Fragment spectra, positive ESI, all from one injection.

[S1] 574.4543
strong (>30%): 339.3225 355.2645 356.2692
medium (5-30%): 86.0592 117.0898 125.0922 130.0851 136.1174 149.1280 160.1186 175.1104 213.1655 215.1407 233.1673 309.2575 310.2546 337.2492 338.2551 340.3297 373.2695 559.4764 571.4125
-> Tentative composition C36H61O5+. The selected precursor is its M+1 isotope peak. Elutes at 8.6 min.

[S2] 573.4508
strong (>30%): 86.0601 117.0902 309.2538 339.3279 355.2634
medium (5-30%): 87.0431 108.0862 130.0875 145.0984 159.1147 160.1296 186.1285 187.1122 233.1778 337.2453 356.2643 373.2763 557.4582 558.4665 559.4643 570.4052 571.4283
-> Ion formula C36H61O5+; adduct and structure open. This scan alone may not settle the call. Elutes at 8.6 min.

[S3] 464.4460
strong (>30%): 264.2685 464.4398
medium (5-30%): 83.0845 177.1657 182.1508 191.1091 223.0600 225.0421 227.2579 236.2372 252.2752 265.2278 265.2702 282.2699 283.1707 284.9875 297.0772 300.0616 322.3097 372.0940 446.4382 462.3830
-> Tentative composition C30H58NO2+. Elutes at 8.8 min.

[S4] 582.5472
strong (>30%): 264.2673 [C18H34N+] 564.5266
medium (5-30%): 95.0853 [C7H11+] 107.0835 111.1134 115.0724 117.0884 135.1190 175.1349 [C12H17N+•] 177.1027 177.1684 252.2649 253.2675 265.2763 266.9326 282.2739 328.3001 423.3676 544.4985 546.5217 [C36H68NO2+ loss of 2 H2O] 561.4893 565.5355
-> Tentatively the lipid Cer 36:1;O3 (C36H71NO4, [M+H]+). Elutes at 8.8 min.

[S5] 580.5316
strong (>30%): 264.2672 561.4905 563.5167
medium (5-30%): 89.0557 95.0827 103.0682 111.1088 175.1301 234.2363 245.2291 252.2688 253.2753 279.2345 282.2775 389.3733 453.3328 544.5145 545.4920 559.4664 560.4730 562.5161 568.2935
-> Tentatively the lipid Cer 36:2;O3 (C36H69NO4, [M+H]+). Elutes at 8.9 min.

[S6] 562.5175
strong (>30%): 282.2781 [C18H36NO+] 310.3097 [C20H40NO+]
medium (5-30%): 281.2951 283.2815 299.3054 309.3254 311.3129 327.3367
weak (<5%): 280.2658 299.2717 300.3131 559.3989 559.4686 562.5170 [C36H68NO3+ (precursor)]
-> C36H68NO3+; most likely C36H67NO3 as [M+H]+. No structure assigned. This scan alone may not settle the call. Elutes at 9.0 min.
Possible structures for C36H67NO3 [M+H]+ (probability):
0.17 2-(hexadecanoylamino)ethyl (9Z,12Z)-octadeca-9,12-dienoate, CCCCCC=CCC=CCCCCCCCC(=O)OCCNC(=O)CCCCCCCCCCCCCCC
0.83 something else

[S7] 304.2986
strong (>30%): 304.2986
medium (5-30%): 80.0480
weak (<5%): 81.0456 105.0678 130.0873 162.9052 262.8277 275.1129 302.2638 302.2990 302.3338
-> Tentative composition C21H38N+. Elutes at 9.0 min.

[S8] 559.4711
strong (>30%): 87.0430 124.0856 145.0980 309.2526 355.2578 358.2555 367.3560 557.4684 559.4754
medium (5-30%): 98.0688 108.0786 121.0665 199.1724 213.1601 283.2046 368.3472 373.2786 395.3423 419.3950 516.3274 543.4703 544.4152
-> Fragments with one fitting formula: 124.0856 C6H10N3+, 87.0430 C4H7O2+. No formula scored well. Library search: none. Elutes at 9.1 min.

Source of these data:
Species: Homo sapiens
MS platform: maXis
Study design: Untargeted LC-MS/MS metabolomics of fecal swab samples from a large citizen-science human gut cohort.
Clinical group: unhealthy (not otherwise specified)
Material: feces
Extract: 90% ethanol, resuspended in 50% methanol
Project: AmericanGut3K dataset
